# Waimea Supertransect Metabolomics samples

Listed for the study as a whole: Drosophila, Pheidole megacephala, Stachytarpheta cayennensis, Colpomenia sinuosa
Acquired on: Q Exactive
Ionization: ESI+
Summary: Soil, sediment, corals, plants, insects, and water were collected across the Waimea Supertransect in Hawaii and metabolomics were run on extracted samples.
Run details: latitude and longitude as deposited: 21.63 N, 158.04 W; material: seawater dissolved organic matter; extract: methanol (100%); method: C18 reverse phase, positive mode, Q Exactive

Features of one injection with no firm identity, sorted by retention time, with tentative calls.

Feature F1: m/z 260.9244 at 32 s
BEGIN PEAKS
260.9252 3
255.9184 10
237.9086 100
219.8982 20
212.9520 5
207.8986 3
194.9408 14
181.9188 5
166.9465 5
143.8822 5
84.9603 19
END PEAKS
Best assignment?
Reads as inorganic or metal-containing ion.

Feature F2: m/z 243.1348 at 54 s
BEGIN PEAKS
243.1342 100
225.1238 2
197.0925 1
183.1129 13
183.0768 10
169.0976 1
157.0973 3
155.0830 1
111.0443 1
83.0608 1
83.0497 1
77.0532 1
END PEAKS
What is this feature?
Ion formula probably C11H19N2O4+.
Peaks: 83.0497 C5H7O+ (loss of C6H12N2O3); 83.0608 C4H7N2+ (loss of C7H12O4); 111.0443 C6H7O2+ (loss of C5H12N2O2); 155.0830 C7H11N2O2+ (loss of C4H8O2); 157.0973 C7H13N2O2+ (loss of C4H6O2); 169.0976 C8H13N2O2+ (loss of C3H6O2); 183.0768 C8H11N2O3+ (loss of C3H8O); 183.1129 C9H15N2O2+ (loss of C2H4O2); 197.0925 C9H13N2O3+ (loss of C2H6O); 225.1238 C11H17N2O3+ (loss of H2O); 243.1342 precursor

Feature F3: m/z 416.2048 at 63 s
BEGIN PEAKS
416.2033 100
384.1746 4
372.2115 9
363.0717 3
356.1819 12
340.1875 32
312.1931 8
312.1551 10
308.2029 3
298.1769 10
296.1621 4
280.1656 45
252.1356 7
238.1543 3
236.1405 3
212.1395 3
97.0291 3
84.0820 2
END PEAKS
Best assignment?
By mass alone: 97.0291 C5H5O2+, 84.0820 C5H10N+.

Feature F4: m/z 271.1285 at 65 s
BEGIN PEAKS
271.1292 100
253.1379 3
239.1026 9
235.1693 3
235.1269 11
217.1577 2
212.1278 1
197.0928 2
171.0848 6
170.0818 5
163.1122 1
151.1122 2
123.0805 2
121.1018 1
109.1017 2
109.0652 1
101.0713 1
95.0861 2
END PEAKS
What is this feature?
Mass differences fit CH4O to 239.1026. By mass alone: 109.1017 C8H13+, 101.0713 C4H9N2O+, 95.0861 C7H11+.

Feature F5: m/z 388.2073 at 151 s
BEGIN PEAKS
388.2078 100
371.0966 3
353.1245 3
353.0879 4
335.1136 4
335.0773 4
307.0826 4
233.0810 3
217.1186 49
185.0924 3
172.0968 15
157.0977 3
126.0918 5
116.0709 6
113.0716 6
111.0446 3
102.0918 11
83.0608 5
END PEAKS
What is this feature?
Ranked ion formulas (unconfirmed): C17H30N3O7+, score 0.09. By mass alone: 116.0709 C5H10NO2+, 113.0716 C5H9N2O+, 83.0608 C4H7N2+.

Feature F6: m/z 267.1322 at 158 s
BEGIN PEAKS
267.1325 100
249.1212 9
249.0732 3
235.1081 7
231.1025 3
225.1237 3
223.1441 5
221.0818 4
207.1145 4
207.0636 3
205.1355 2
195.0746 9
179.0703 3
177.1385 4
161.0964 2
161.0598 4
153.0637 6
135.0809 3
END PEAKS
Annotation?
Mass differences fit CH4O to 235.1081, C2H2O to 225.1237, CO2 to 223.1441.

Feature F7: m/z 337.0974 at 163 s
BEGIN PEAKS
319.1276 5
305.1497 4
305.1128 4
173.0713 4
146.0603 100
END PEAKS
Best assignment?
Ranked ion formulas (unconfirmed): C14H17N4O4S+, score 0.13.

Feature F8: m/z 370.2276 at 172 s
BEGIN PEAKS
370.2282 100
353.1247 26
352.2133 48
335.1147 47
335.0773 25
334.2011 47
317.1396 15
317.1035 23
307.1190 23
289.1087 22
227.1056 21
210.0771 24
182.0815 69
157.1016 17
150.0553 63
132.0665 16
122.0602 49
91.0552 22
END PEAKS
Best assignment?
By mass alone: 157.1016 C12H13+, 132.0665 C5H10NO3+, 91.0552 C7H7+.
